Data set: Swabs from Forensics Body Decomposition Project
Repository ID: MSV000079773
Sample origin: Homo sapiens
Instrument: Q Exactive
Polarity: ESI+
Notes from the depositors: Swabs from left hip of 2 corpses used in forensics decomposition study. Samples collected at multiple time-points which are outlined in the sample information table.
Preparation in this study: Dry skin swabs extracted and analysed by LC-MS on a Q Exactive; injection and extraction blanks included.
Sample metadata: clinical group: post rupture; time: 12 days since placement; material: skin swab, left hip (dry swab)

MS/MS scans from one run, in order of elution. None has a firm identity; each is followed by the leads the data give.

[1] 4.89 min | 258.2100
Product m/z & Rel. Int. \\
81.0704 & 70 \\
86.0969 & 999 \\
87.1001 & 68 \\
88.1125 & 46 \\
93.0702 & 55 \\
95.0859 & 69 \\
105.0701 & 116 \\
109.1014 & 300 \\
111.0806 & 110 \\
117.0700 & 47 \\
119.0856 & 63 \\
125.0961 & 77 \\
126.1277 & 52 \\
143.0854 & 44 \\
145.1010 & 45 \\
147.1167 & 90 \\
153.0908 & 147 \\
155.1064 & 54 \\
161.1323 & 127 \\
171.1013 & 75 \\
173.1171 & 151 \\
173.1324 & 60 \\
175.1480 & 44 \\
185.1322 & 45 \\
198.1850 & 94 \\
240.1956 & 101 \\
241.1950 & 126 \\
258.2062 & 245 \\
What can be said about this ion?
Unknown.

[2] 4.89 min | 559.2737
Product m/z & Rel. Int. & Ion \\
79.0548 & 113 & C6H7+ \\
81.0704 & 95 & C6H9+ \\
89.0602 & 85 & C4H9O2+ \\
91.0546 & 152 & C7H7+ \\
93.0703 & 166 & C7H9+ \\
95.0859 & 221 & C7H11+ \\
98.9845 & 200 &  \\
99.0807 & 48 & C6H11O+ \\
105.0701 & 169 & C8H9+ \\
107.0858 & 119 & C8H11+ \\
117.0700 & 116 & C9H9+ \\
119.0856 & 126 & C9H11+ \\
121.1012 & 63 &  \\
129.0699 & 212 & C10H9+ \\
131.0855 & 101 & C10H11+ \\
133.0858 & 53 &  \\
133.1012 & 91 &  \\
143.0854 & 236 & C11H11+ \\
145.1010 & 130 & C11H13+ \\
151.1116 & 100 & C10H15O+ \\
157.1010 & 225 & C12H13+ \\
161.1323 & 47 & C12H17+ \\
163.1115 & 54 & C11H15O+ \\
171.1165 & 106 & C13H15+ \\
199.1479 & 999 & C15H19+ \\
200.1512 & 205 &  \\
259.1688 & 191 & C17H23O2+ \\
277.2156 & 217 & C18H29O2+ \\
Best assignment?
Ion formula probably C27H43O12+. Estimated probability 0.70.

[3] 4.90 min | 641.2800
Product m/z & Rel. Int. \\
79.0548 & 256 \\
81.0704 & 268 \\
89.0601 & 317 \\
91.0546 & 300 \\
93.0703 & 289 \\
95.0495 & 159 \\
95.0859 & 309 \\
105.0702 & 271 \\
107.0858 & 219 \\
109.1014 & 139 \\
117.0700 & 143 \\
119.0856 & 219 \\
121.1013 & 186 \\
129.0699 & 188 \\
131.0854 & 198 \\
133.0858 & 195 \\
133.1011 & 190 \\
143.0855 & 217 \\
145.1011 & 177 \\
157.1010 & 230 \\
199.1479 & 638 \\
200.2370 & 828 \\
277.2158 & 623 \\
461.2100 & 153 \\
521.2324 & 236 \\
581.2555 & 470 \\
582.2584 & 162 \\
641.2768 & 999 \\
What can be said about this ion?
Small ions: 157.1010 C12H13+, 145.1011 C11H13+, 143.0855 C11H11+, 131.0854 C10H11+, 129.0699 C10H9+, 119.0856 C9H11+, 117.0700 C9H9+, 109.1014 C8H13+, 107.0858 C8H11+, 105.0702 C8H9+, 95.0859 C7H11+, 95.0495 C6H7O+, 93.0703 C7H9+, 91.0546 C7H7+, 89.0601 C4H9O2+, 81.0704 C6H9+, 79.0548 C6H7+. Often a marker: 91.0546 (benzyl or tropylium), 89.0601 (polyethylene glycol unit); isomers are possible.

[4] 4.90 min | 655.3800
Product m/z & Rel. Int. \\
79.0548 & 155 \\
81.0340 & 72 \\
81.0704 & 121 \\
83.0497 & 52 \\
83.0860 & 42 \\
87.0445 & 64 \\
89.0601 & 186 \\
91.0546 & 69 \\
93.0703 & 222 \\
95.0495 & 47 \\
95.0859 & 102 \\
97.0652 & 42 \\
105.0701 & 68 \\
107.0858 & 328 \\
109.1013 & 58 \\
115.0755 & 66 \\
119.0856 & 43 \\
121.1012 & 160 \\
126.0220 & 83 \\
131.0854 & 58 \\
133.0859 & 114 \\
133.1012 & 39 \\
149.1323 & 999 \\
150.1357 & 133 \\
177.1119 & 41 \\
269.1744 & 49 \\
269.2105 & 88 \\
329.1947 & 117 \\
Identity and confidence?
Small ions: 149.1323 C11H17+, 131.0854 C10H11+, 109.1013 C8H13+, 107.0858 C8H11+, 105.0701 C8H9+, 95.0859 C7H11+, 93.0703 C7H9+, 91.0546 C7H7+, 89.0601 C4H9O2+, 87.0445 C4H7O2+, 83.0497 C5H7O+, 81.0704 C6H9+, 81.0340 C5H5O+, 79.0548 C6H7+. Often a marker: 89.0601 (polyethylene glycol unit); isomers are possible.

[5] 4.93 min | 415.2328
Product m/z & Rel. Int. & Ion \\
79.0547 & 136 & C6H7+ \\
81.0704 & 242 & C6H9+ \\
85.0289 & 82 & C4H5O2+ \\
85.0652 & 41 & C5H9O+ \\
91.0546 & 313 & C7H7+ \\
93.0703 & 220 & C7H9+ \\
95.0859 & 248 & C7H11+ \\
105.0701 & 337 & C8H9+ \\
106.0734 & 37 &  \\
107.0857 & 161 & C8H11+ \\
109.1014 & 94 & C8H13+ \\
114.1278 & 72 &  \\
119.0856 & 999 & C9H11+ \\
120.0889 & 110 &  \\
121.1011 & 94 &  \\
133.1011 & 469 &  \\
134.1044 & 65 &  \\
147.1167 & 231 & C11H15+ \\
148.1201 & 35 &  \\
175.1479 & 780 & C13H19+ \\
176.1513 & 154 &  \\
235.1689 & 64 & C15H23O2+ loss of C6H12O6 \\
254.2474 & 66 &  \\
Identity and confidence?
Likely formula C21H34O8 ([M+H]+, ion C21H35O8+). Estimated probability 0.87.
Possible structures for C21H34O8 [M+H]+ (probability): CC(=O)OC(C)C=CC1=C(C)CC(OC2OC(CO)C(O)C(O)C2O)CC1(C)C (in silico), p=11%; none of these, p=89%

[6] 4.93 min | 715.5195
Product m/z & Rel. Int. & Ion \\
79.0548 & 113 & C6H7+ \\
81.0340 & 142 & C5H5O+ \\
81.0704 & 77 & C6H9+ \\
83.0497 & 90 & C5H7O+ \\
87.0445 & 95 & C4H7O2+ \\
89.0602 & 222 & C4H9O2+ \\
91.0546 & 84 & C7H7+ \\
93.0703 & 74 & C7H9+ \\
95.0495 & 72 & C6H7O+ \\
95.0859 & 63 & C7H11+ \\
97.0651 & 65 & C6H9O+ \\
99.0808 & 63 & C6H11O+ \\
105.0702 & 74 & C8H9+ \\
107.0858 & 48 & C8H11+ \\
115.0756 & 151 & C6H11O2+ \\
117.0701 & 47 & C9H9+ \\
117.0912 & 999 & C6H13O2+ \\
118.0944 & 70 &  \\
119.0857 & 52 & C9H11+ \\
129.0699 & 42 & C10H9+ \\
131.0854 & 75 & C10H11+ \\
133.0859 & 160 &  \\
133.1008 & 43 &  \\
175.1328 & 294 & C9H19O3+ \\
177.1120 & 44 & C8H17O4+ \\
233.1743 & 78 & C12H25O4+ \\
357.1465 & 82 &  \\
447.3464 & 72 &  \\
Identity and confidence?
Tentatively PPG (12), CC(O)COC(C)COC(C)COC(C)COC(C)COC(C)COC(C)COC(C)COC(C)COC(C)COC(C)COC(C)CO (C36H74O13, [M+H]+). Class: Organooxygen compounds. A better scan would help confirm this. Estimated probability 0.63.
Possible structures for C36H74O13 [M+H]+ (probability): PPG (12), CC(O)COC(C)COC(C)COC(C)COC(C)COC(C)COC(C)COC(C)COC(C)COC(C)COC(C)COC(C)CO, p=63%; none of these, p=37%

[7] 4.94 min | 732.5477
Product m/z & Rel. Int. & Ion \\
79.0548 & 93 & C6H7+ \\
81.0340 & 119 & C5H5O+ \\
81.0704 & 68 & C6H9+ \\
83.0496 & 72 & C5H7O+ \\
87.0445 & 75 & C4H7O2+ \\
89.0602 & 161 & C4H9O2+ \\
91.0546 & 73 & C7H7+ \\
93.0703 & 68 & C7H9+ \\
95.0495 & 57 & C6H7O+ \\
95.0859 & 60 & C7H11+ \\
97.0651 & 55 & C6H9O+ \\
99.0808 & 52 & C6H11O+ \\
105.0701 & 76 & C8H9+ \\
115.0756 & 137 & C6H11O2+ \\
117.0701 & 51 & C9H9+ \\
117.0912 & 999 & C6H13O2+ \\
118.0944 & 65 &  \\
119.0856 & 48 & C9H11+ \\
131.0854 & 81 & C10H11+ \\
133.0859 & 101 &  \\
133.1013 & 43 &  \\
145.1010 & 51 & C11H13+ \\
175.1327 & 401 & C9H19O3+ \\
176.1362 & 42 &  \\
233.1745 & 146 & C12H25O4+ \\
297.1845 & 96 & C20H25O2+ \\
357.2051 & 77 & C22H29O4+ \\
447.3461 & 69 &  \\
What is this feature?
Tentatively PPG (12), CC(O)COC(C)COC(C)COC(C)COC(C)COC(C)COC(C)COC(C)COC(C)COC(C)COC(C)COC(C)CO (C36H74O13, [M+NH4]+). Class: Organooxygen compounds. Estimated probability 0.66.
Possible structures for C36H74O13 [M+NH4]+ (probability): PPG (12), CC(O)COC(C)COC(C)COC(C)COC(C)COC(C)COC(C)COC(C)COC(C)COC(C)COC(C)COC(C)CO, p=66%; OCCCOCCCOCCCOCCCOCCCOCCCOCCCOCCCOCCCOCCCOCCCOCCCO, p=5%; none of these, p=29%

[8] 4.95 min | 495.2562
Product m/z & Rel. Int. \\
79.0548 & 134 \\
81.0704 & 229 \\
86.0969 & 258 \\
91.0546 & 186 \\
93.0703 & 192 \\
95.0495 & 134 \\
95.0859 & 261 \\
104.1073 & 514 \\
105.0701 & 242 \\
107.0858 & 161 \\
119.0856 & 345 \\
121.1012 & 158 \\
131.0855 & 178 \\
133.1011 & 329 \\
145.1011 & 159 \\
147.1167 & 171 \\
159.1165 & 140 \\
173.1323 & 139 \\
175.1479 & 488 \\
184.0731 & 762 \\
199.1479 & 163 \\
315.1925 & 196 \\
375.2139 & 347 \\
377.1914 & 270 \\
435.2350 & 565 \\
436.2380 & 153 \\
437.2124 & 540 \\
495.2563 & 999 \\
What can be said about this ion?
Neutral losses: C2H4O2 to 435.2350, C6H12O6 to 315.1925. Small ions: 173.1323 C13H17+, 159.1165 C12H15+, 147.1167 C11H15+, 145.1011 C11H13+, 131.0855 C10H11+, 119.0856 C9H11+, 107.0858 C8H11+, 105.0701 C8H9+, 104.1073 C5H14NO+, 95.0859 C7H11+, 95.0495 C6H7O+, 93.0703 C7H9+, 91.0546 C7H7+, 86.0969 C5H12N+, 81.0704 C6H9+, 79.0548 C6H7+. Often a marker: 104.1073 (choline), 91.0546 (benzyl or tropylium); isomers are possible.

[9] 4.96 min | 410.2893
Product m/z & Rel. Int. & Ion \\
79.0547 & 39 &  \\
81.0704 & 125 & C6H9+ \\
84.0449 & 382 & C4H6NO+ \\
93.0703 & 50 & C7H9+ \\
95.0859 & 131 & C7H11+ \\
102.0552 & 290 & C4H8NO2+ \\
107.0857 & 42 & C8H11+ \\
109.1013 & 81 & C8H13+ \\
121.1012 & 47 &  \\
123.1168 & 42 & C9H15+ \\
130.0499 & 787 & C5H8NO3+ \\
131.0534 & 52 &  \\
133.1011 & 47 &  \\
147.1167 & 34 &  \\
148.0602 & 999 & C5H10NO4+ \\
149.0639 & 60 &  \\
149.1323 & 39 &  \\
161.1323 & 34 &  \\
245.2261 & 58 & C18H29+ loss of C5H11NO5 \\
263.2365 & 60 & C18H31O+ loss of C5H9NO4 \\
410.2892 & 35 & C23H40NO5+ (precursor) \\
Identity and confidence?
Likely formula C23H39NO5 ([M+H]+, ion C23H40NO5+). Class: Carboxylic acids and derivatives. Estimated probability 0.98.

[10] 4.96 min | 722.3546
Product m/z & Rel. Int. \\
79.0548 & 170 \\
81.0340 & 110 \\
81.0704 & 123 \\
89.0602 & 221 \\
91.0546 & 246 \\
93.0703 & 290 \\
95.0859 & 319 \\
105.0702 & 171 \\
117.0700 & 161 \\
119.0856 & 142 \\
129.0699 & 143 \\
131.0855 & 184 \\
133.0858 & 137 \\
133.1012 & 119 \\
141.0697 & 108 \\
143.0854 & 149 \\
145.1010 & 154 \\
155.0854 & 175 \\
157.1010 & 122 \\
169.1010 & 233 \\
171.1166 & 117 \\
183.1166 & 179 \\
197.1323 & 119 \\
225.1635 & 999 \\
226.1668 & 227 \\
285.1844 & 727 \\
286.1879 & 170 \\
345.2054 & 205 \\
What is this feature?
Small ions: 171.1166 C13H15+, 169.1010 C13H13+, 157.1010 C12H13+, 155.0854 C12H11+, 145.1010 C11H13+, 143.0854 C11H11+, 141.0697 C11H9+, 131.0855 C10H11+, 129.0699 C10H9+, 119.0856 C9H11+, 117.0700 C9H9+, 105.0702 C8H9+, 95.0859 C7H11+, 93.0703 C7H9+, 91.0546 C7H7+, 89.0602 C4H9O2+, 81.0704 C6H9+, 81.0340 C5H5O+, 79.0548 C6H7+. Often a marker: 91.0546 (benzyl or tropylium), 89.0602 (polyethylene glycol unit); isomers are possible.

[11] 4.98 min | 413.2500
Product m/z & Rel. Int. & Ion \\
79.0547 & 37 &  \\
81.0704 & 83 & C6H9+ \\
85.0289 & 34 &  \\
91.0546 & 111 & C7H7+ \\
93.0703 & 60 & C7H9+ \\
95.0859 & 95 & C7H11+ \\
105.0701 & 165 & C8H9+ \\
107.0857 & 60 & C8H11+ \\
109.1013 & 39 &  \\
119.0856 & 577 & C9H11+ \\
133.1011 & 237 &  \\
147.1166 & 108 & C11H15+ \\
175.1479 & 999 & C13H19+ \\
What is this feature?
Likely formula C22H36O7 ([M+H]+, ion C22H37O7+). Estimated probability 0.81.

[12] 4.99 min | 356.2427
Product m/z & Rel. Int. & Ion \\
79.0547 & 83 & C6H7+ \\
81.0704 & 254 & C6H9+ \\
83.0860 & 100 & C6H11+ \\
84.0449 & 399 & C4H6NO+ \\
93.0703 & 137 & C7H9+ \\
95.0859 & 296 & C7H11+ \\
97.1015 & 77 & C7H13+ \\
102.0553 & 311 & C4H8NO2+ \\
105.0702 & 74 & C8H9+ \\
107.0858 & 112 & C8H11+ \\
109.1014 & 224 & C8H13+ \\
119.0856 & 95 & C9H11+ \\
121.1013 & 175 &  \\
123.1168 & 90 & C9H15+ \\
127.1118 & 57 & C8H15O+ \\
130.0499 & 895 & C5H8NO3+ \\
131.0535 & 59 &  \\
133.1011 & 68 &  \\
135.1168 & 128 & C10H15+ \\
147.1168 & 60 & C11H15+ \\
148.0603 & 999 & C5H10NO4+ \\
149.0639 & 59 &  \\
154.1222 & 103 & C9H16NO+ \\
169.1221 & 97 & C10H17O2+ loss of C9H17NO3 \\
172.1330 & 108 & C9H18NO2+ loss of C10H16O3 \\
175.1479 & 75 & C13H19+ loss of C6H15NO5 \\
279.2309 & 111 &  \\
296.2580 & 92 &  \\
Which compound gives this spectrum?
A weak lead: FA 14:1 amide of glutamic acid, C19H33NO5, [M+H]+. Estimated probability 0.64.

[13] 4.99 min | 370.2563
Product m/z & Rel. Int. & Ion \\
79.0548 & 116 & C6H7+ \\
81.0704 & 232 & C6H9+ \\
83.0861 & 88 & C6H11+ \\
85.0289 & 999 & C4H5O2+ \\
93.0703 & 175 & C7H9+ \\
95.0496 & 74 & C6H7O+ \\
95.0859 & 248 & C7H11+ \\
97.1015 & 94 & C7H13+ \\
100.1124 & 90 & C6H14N+ \\
105.0701 & 88 & C8H9+ \\
107.0858 & 153 & C8H11+ \\
109.1014 & 152 & C8H13+ \\
121.1012 & 158 &  \\
125.0961 & 82 & C8H13O+ \\
133.1011 & 87 &  \\
135.1167 & 145 & C10H15+ \\
149.1323 & 79 & C11H17+ \\
151.1116 & 105 & C10H15O+ \\
168.1380 & 110 & C10H18NO+ \\
210.1486 & 300 & C12H20NO2+ loss of C8H16O3 \\
222.1486 & 168 & C13H20NO2+ loss of C7H16O3 \\
259.2049 & 75 & C18H27O+ loss of C2H9NO4 \\
276.2320 & 96 & C18H30NO+ loss of C2H6O4 \\
277.2148 & 218 &  \\
282.1695 & 353 & C15H24NO4+ loss of C5H12O \\
294.2424 & 450 & C18H32NO2+ loss of C2H4O3 \\
295.2472 & 90 &  \\
370.2583 & 423 & C20H36NO5+ (precursor) \\
Best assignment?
Ion formula probably C20H36NO5+. This ion alone may not settle the call. Estimated probability 0.51.

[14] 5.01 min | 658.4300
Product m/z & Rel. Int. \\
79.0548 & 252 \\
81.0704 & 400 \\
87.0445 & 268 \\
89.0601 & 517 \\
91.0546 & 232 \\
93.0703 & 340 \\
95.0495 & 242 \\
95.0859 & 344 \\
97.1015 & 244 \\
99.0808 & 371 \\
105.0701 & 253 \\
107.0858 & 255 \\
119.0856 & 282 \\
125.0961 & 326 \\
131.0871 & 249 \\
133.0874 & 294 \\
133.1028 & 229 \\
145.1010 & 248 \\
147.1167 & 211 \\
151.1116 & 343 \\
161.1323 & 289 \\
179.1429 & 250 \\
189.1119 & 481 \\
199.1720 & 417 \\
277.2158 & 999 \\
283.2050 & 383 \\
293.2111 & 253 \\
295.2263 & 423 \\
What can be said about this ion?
Candidate ion formulas, none certain: C38H60NO8+ 0.57. Top candidate: [M+H]+ of C38H59NO8. If C38H60NO8+: fragments: 295.2263 C18H31O3+, 293.2111 C18H29O3+, 283.2050 C20H27O+, 277.2158 C18H29O2+, 189.1119 C9H17O4+, 179.1429 C12H19O+, 161.1323 C12H17+, 151.1116 C10H15O+, 147.1167 C11H15+, 145.1010 C11H13+, 125.0961 C8H13O+, 119.0856 C9H11+, 107.0858 C8H11+, 105.0701 C8H9+, 99.0808 C6H11O+, 97.1015 C7H13+, 95.0859 C7H11+, 95.0495 C6H7O+, 93.0703 C7H9+, 91.0546 C7H7+, 87.0445 C4H7O2+, 81.0704 C6H9+, 79.0548 C6H7+.

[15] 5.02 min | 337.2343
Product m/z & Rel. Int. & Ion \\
76.0399 & 117 &  \\
76.0763 & 21 &  \\
79.0548 & 23 & C6H7+ \\
81.0704 & 86 & C6H9+ \\
83.0496 & 13 & C5H7O+ \\
83.0861 & 29 & C6H11+ \\
91.0546 & 23 & C7H7+ \\
93.0703 & 34 & C7H9+ \\
95.0859 & 91 & C7H11+ \\
97.1016 & 21 & C7H13+ \\
105.0703 & 22 & C8H9+ \\
107.0858 & 38 & C8H11+ \\
109.1014 & 57 & C8H13+ \\
119.0856 & 26 & C9H11+ \\
121.1013 & 39 &  \\
123.1168 & 29 & C9H15+ \\
131.0856 & 13 & C10H11+ \\
133.1012 & 31 &  \\
135.1167 & 28 & C10H15+ \\
147.1167 & 22 & C11H15+ loss of C7H19NaO4 \\
149.1324 & 14 & C11H17+ loss of C7H17NaO4 \\
161.1323 & 23 & C12H17+ loss of C6H17NaO4 \\
175.1481 & 15 & C13H19+ loss of C5H15NaO4 \\
245.2259 & 26 & C18H29+ loss of H5NaO4 \\
263.2362 & 24 & C16H32NaO+ loss of C2H2O3 \\
292.2631 & 17 &  \\
319.2261 & 33 & C18H32NaO3+ loss of H2O \\
337.2346 & 999 & C18H34NaO4+ (precursor) \\
What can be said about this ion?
Likely formula C18H34O4 ([M+Na]+, ion C18H34NaO4+). This ion alone may not settle the call. Estimated probability 0.74.

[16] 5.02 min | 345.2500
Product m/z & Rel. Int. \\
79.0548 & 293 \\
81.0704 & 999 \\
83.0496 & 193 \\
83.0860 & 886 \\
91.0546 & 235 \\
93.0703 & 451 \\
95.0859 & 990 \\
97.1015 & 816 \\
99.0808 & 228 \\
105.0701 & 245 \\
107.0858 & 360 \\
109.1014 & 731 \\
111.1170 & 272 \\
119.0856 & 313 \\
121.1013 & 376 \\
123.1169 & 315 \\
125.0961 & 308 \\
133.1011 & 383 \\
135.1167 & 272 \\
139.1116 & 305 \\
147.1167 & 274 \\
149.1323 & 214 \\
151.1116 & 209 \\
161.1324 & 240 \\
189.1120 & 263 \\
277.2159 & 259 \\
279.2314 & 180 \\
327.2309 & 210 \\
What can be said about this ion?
Small ions: 161.1324 C12H17+, 149.1323 C11H17+, 147.1167 C11H15+, 135.1167 C10H15+, 123.1169 C9H15+, 119.0856 C9H11+, 111.1170 C8H15+, 109.1014 C8H13+, 107.0858 C8H11+, 105.0701 C8H9+, 99.0808 C6H11O+, 97.1015 C7H13+, 95.0859 C7H11+, 93.0703 C7H9+, 91.0546 C7H7+, 83.0860 C6H11+, 83.0496 C5H7O+, 81.0704 C6H9+, 79.0548 C6H7+. Often a marker: 91.0546 (benzyl or tropylium); isomers are possible. Candidate ion formulas, none certain: C16H33N4O4+ 0.18.

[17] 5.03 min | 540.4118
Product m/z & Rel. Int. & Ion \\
81.0704 & 68 & C6H9+ \\
87.0445 & 40 &  \\
89.0602 & 126 & C4H9O2+ \\
95.0859 & 30 &  \\
99.0808 & 155 & C6H11O+ \\
101.0964 & 50 & C6H13O+ \\
115.0755 & 150 & C6H11O2+ \\
117.0912 & 84 & C6H13O2+ \\
133.0859 & 83 &  \\
157.1222 & 461 & C9H17O2+ \\
158.1256 & 53 &  \\
175.1329 & 35 &  \\
199.1691 & 999 & C12H23O2+ \\
215.1638 & 53 & C12H23O3+ \\
Best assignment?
Ion formula probably C27H58NO9+. Estimated probability 0.54.
Possible structures for C27H54O9 [M+NH4]+ (probability): CCCCCCCCCC(=O)OCCOCCOCCOCCOCCOCCOCCOC(C)C, p=33%; none of these, p=67%

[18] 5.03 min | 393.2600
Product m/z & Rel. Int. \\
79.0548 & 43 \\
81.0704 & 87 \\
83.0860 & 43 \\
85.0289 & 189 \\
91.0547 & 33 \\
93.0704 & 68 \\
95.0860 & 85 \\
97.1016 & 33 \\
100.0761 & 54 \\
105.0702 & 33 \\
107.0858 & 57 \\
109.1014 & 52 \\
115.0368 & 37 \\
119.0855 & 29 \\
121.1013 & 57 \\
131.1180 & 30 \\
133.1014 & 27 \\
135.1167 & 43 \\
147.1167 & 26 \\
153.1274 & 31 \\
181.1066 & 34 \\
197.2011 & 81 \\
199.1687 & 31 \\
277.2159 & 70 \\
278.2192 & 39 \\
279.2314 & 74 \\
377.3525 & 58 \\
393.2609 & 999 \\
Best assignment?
Small ions: 147.1167 C11H15+, 135.1167 C10H15+, 119.0855 C9H11+, 109.1014 C8H13+, 107.0858 C8H11+, 105.0702 C8H9+, 100.0761 C5H10NO+, 97.1016 C7H13+, 95.0860 C7H11+, 93.0704 C7H9+, 91.0547 C7H7+, 85.0289 C4H5O2+, 83.0860 C6H11+, 81.0704 C6H9+, 79.0548 C6H7+. Often a marker: 91.0547 (benzyl or tropylium); isomers are possible.

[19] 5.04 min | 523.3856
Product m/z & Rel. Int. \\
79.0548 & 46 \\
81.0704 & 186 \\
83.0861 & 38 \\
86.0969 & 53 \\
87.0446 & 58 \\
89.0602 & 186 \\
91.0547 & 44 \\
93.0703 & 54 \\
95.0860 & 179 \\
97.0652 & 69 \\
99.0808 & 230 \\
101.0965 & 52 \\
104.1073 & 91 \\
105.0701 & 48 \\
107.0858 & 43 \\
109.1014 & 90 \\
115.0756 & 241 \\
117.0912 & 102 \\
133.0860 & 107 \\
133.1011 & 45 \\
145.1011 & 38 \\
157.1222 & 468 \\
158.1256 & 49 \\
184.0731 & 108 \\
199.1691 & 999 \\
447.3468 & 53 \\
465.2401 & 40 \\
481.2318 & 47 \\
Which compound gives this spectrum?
Small ions: 117.0912 C6H13O2+, 115.0756 C6H11O2+, 109.1014 C8H13+, 104.1073 C5H14NO+, 101.0965 C6H13O+, 99.0808 C6H11O+, 97.0652 C6H9O+, 95.0860 C7H11+, 93.0703 C7H9+, 89.0602 C4H9O2+, 87.0446 C4H7O2+, 86.0969 C5H12N+, 81.0704 C6H9+. Often a marker: 89.0602 (polyethylene glycol unit); isomers are possible.
